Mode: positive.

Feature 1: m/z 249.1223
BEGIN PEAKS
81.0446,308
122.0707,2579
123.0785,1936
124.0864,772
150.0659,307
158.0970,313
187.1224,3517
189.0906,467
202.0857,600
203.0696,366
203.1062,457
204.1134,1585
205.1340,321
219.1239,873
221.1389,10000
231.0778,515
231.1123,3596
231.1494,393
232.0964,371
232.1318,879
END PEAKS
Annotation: Precursor loses H2O to 231.1123. Fragments with one fitting formula: 124.0864 C6H10N3+. No confident formula. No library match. RT 70 s.

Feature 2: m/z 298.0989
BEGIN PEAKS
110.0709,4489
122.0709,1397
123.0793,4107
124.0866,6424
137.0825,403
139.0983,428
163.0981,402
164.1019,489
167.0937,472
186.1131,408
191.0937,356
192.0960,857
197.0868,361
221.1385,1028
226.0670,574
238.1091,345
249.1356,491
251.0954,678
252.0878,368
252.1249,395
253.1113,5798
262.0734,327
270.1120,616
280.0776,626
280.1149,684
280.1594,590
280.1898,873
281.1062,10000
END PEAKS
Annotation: Fragments with one fitting formula: 124.0866 C6H10N3+, 122.0709 C6H8N3+, 110.0709 C5H8N3+. No confident formula. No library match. RT 72 s.

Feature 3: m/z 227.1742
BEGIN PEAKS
96.0803,178 [C6H10N+ (loss of C6H13NO2)]
100.1117,781 [C6H14N+ (loss of C6H9NO2)]
113.1070,59
114.0910,284 [C6H12NO+ (loss of C6H11NO)]
116.0705,107 [C5H10NO2+ (loss of C7H13N)]
129.0520,315
149.0589,56
167.0693,77
167.1060,65
171.0799,60
181.0983,80
185.0951,62
199.0742,76
199.1115,101
209.0923,237
209.1279,58
209.1643,1648 [C12H21N2O+ (loss of H2O)]
227.1749,10000 [C12H23N2O2+ (precursor)]
END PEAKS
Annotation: C12H23N2O2+; most likely C12H22N2O2 as [M+H]+. No structure assigned. Confidence 0.90. RT 90 s.
Ranked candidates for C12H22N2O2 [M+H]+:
  1,8-diazacyclotetradeca-7,14-diene-7,14-diol, OC1=NCCCCCC(O)=NCCCCC1, p=0.24
  1,8-diazacyclotetradecane-2,7-dione, O=C1CCCCC(=O)NCCCCCCN1, p=0.11
  6-(3,4,5,6-tetrahydro-2H-azepin-7-ylamino)hexanoic acid, O=C(O)CCCCCNC1=NCCCCC1, p=0.06
  something else, p=0.59

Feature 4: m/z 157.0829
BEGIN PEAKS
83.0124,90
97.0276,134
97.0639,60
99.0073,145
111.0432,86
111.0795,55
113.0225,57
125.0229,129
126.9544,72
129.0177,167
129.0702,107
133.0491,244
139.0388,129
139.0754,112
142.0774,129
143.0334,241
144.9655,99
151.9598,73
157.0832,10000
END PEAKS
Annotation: Fragments with one fitting formula: 111.0432 C6H7O2+, 83.0124 C4H3O2+. No confident formula. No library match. RT 107 s.

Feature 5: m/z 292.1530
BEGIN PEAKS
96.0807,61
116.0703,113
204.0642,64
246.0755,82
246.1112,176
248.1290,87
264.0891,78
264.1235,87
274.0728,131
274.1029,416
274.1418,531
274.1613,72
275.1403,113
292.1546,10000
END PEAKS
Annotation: Tentative composition C16H22NO4+. RT 108 s.

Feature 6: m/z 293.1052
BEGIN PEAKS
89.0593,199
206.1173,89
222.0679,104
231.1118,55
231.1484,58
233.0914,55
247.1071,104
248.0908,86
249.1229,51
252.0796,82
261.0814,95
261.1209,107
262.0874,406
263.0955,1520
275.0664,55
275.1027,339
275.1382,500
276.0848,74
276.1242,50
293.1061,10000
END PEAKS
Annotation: Precursor loses CH2O to 263.0955. Fragments with one fitting formula: 89.0593 C4H9O2+. No confident formula. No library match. RT 141 s.

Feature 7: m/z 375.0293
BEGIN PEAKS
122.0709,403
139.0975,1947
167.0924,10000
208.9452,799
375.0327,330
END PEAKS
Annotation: Ranked ion formulas (unconfirmed): C9H13N4NaO9P+ (score 0.65, explains 90%); C16H12ClN4O3S+ (score 0.12, explains 90%). Top candidate: [M+Na]+ of C9H13N4O9P. Assuming C9H13N4NaO9P+: peaks explained: 208.9452 C2H3NaO8P+, 167.0924 C7H11N4O+, 139.0975 C6H11N4+, 122.0709 C6H8N3+. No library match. RT 169 s.

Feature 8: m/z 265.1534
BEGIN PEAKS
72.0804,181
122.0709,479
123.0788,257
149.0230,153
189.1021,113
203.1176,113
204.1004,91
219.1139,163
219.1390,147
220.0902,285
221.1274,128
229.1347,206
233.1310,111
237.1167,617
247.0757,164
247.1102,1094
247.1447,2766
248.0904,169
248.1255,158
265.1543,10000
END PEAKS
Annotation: Tentative composition C14H21N2O3+. This spectrum alone may not be enough to confirm it. RT 169 s.

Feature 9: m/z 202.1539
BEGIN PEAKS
124.1117,124 [C8H14N+ (loss of CH6N2O2)]
142.0856,83 [C7H12NO2+ (loss of C2H8N2)]
142.1223,116 [C8H16NO+ (loss of CH4N2O)]
160.0755,51
160.1330,212 [C8H18NO2+ (loss of CH2N2)]
167.1178,234 [C9H15N2O+ (loss of H2O + NH3)]
170.0806,201
174.0693,475
174.0898,91
184.0967,51
185.1283,135 [C9H17N2O2+ (loss of NH3)]
202.1548,10000 [C9H20N3O2+ (precursor)]
END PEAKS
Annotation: C9H20N3O2+; most likely C9H19N3O2 as [M+H]+. No structure assigned. Confidence 0.80. RT 172 s.
Ranked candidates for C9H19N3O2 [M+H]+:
  8-(diaminomethylideneamino)octanoic acid, NC(N)=NCCCCCCCC(=O)O, p=0.41
  something else, p=0.59

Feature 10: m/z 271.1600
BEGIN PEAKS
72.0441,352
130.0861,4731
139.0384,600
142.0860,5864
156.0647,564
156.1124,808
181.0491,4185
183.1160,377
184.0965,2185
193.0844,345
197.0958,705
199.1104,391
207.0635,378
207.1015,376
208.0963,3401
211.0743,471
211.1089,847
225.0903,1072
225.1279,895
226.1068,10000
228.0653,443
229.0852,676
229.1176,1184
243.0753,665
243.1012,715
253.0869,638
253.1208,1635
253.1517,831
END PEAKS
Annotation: No confident formula. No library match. RT 186 s.

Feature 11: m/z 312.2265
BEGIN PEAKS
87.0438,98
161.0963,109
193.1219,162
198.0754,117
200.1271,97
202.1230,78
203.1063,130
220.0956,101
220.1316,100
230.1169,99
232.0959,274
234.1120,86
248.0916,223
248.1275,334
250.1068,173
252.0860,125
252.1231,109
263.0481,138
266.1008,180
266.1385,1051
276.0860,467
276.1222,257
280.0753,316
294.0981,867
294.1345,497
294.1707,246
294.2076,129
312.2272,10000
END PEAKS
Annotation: Fragments with one fitting formula: 87.0438 C4H7O2+. No confident formula. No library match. RT 188 s.

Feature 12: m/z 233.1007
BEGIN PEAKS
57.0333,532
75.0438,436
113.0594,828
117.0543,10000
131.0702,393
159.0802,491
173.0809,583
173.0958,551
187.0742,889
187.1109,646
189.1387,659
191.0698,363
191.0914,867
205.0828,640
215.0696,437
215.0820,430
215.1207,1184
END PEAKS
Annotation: Possibly a dimer of the ion at 117.0543. Fragments with one fitting formula: 117.0543 C5H9O3+, 113.0594 C6H9O2+, 57.0333 C3H5O+. Ranked ion formulas (unconfirmed): C10H17O6+ (score 0.44, explains 41%). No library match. RT 192 s.

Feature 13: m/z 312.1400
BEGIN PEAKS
74.0232,333
88.0389,363
95.0850,347
117.0543,573 [C5H9O3+ (loss of C10H13NO3)]
126.0545,408 [C6H8NO2+ (loss of C9H14O4)]
152.0702,978 [C8H10NO2+ (loss of C7H12O4)]
161.0958,923 [C11H13O+ (loss of C4H9NO5)]
175.1115,453 [C12H15O+ (loss of C3H7NO5)]
191.1060,416 [C12H15O2+ (loss of C3H7NO4)]
193.1218,1368 [C12H17O2+ (loss of C3H5NO4)]
198.0757,2195 [C9H12NO4+ (loss of C6H10O2)]
202.1224,916 [C13H16NO+ (loss of C2H6O5)]
203.1065,1080 [C13H15O2+ (loss of C2H7NO4)]
220.0968,348
220.1327,1315 [C13H18NO2+ (loss of C2H4O4)]
221.1158,335
230.1169,924 [C14H16NO2+ (loss of CH6O4)]
231.1007,303
248.1275,3728 [C14H18NO3+ (loss of CH2O2 + H2O)]
252.1220,302
262.0708,466
266.1016,457 [C13H16NO5+ (loss of C2H6O)]
266.1381,10000 [C14H20NO4+ (loss of CH2O2)]
276.0857,801
276.1220,1392 [C15H18NO4+ (loss of 2 H2O)]
294.1001,1870
294.1320,2769 [C15H20NO5+ (loss of H2O)]
END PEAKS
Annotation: C15H22NO6+; most likely C15H21NO6 as [M+H]+. No structure assigned. Confidence 0.73. RT 213 s.
Ranked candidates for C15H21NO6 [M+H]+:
  Domoic acid, CC(=CC=CC(C)C(=O)O)C1CNC(C(=O)O)C1CC(=O)O, p=0.12
  Isodomoic acid c, C=C(CCC=C(C)C(=O)O)C1CNC(C(=O)O)C1CC(=O)O, p=0.03
  something else, p=0.85

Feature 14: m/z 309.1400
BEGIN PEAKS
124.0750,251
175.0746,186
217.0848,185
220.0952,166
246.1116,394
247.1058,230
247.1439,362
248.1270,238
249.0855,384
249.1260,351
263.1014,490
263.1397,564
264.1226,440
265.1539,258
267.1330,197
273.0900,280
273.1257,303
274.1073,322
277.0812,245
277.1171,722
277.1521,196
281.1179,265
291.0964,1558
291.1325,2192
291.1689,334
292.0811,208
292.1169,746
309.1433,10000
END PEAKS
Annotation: Fragments with one fitting formula: 124.0750 C7H10NO+. No confident formula. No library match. RT 217 s.

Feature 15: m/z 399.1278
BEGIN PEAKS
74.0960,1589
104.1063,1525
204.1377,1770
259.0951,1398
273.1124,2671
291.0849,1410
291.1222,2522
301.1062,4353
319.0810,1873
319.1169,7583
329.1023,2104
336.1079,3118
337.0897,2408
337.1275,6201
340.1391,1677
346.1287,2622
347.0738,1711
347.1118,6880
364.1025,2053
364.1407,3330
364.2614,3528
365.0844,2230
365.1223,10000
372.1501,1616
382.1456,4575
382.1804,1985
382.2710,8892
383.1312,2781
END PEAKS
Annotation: Fragments with one fitting formula: 104.1063 C5H14NO+, 74.0960 C4H12N+. No confident formula. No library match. RT 217 s.

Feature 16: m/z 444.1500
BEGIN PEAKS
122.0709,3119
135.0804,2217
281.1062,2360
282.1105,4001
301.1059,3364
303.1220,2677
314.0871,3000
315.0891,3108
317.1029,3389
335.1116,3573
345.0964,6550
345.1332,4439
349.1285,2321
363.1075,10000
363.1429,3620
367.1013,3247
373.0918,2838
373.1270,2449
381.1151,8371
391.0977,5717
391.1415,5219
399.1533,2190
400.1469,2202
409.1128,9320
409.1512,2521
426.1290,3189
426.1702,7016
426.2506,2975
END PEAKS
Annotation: Precursor loses H2O + NH3 to 409.1128. Fragments with one fitting formula: 135.0804 C9H11O+, 122.0709 C6H8N3+. No confident formula. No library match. RT 219 s.

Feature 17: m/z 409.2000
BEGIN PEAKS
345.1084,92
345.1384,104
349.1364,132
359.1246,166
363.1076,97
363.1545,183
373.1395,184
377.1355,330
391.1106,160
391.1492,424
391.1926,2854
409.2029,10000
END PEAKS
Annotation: Ranked ion formulas (unconfirmed): C23H26FN4O2+ (score 0.17, explains 30%). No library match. RT 234 s.

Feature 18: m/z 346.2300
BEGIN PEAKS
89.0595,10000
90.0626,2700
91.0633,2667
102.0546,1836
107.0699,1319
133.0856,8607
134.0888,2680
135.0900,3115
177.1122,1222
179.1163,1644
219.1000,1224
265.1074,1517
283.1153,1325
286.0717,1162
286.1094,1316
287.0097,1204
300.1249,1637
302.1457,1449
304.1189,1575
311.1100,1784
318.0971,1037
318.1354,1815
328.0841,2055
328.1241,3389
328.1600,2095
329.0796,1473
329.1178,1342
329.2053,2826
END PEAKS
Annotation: Precursor loses NH3 to 329.2053. Fragments with one fitting formula: 133.0856 C6H13O3+, 107.0699 C4H11O3+, 102.0546 C4H8NO2+, 89.0595 C4H9O2+. No confident formula. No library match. RT 241 s.

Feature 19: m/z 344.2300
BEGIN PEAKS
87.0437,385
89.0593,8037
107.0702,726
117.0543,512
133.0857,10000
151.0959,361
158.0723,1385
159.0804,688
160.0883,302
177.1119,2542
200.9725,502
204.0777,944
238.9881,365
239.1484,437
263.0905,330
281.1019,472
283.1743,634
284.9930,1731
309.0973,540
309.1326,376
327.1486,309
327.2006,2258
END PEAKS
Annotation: Fragments with one fitting formula: 133.0857 C6H13O3+, 117.0543 C5H9O3+, 107.0702 C4H11O3+, 89.0593 C4H9O2+. No confident formula. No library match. RT 250 s.

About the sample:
Source given for the study: environmental samples
Acquired on: LTQ Orbitrap Elite
This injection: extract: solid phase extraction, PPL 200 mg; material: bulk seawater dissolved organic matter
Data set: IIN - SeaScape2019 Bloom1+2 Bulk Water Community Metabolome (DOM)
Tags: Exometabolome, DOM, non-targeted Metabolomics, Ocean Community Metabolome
